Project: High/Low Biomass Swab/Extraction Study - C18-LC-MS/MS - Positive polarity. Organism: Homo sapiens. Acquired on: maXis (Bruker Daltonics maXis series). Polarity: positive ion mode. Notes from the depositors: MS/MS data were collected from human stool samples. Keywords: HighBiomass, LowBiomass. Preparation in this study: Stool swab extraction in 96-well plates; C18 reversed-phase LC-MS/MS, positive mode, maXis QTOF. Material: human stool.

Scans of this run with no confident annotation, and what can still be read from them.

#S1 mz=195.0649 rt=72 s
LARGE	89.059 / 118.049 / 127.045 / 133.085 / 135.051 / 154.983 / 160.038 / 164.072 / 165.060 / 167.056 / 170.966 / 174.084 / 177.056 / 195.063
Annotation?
Ion formula probably C10H11O4+. Some main peaks are unassigned, so the spectrum may be mixed.

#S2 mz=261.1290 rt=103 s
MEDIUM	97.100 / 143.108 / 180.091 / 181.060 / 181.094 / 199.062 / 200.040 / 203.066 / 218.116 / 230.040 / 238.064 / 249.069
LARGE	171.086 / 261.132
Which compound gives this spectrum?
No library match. No formula scored well. Small ions: 97.100 C7H13+.

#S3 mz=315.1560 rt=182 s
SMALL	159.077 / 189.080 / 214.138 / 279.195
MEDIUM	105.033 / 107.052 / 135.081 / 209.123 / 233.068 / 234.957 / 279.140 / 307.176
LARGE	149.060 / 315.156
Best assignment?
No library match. Ranked ion formulas (unconfirmed): C14H23N2O6+ 0.09.
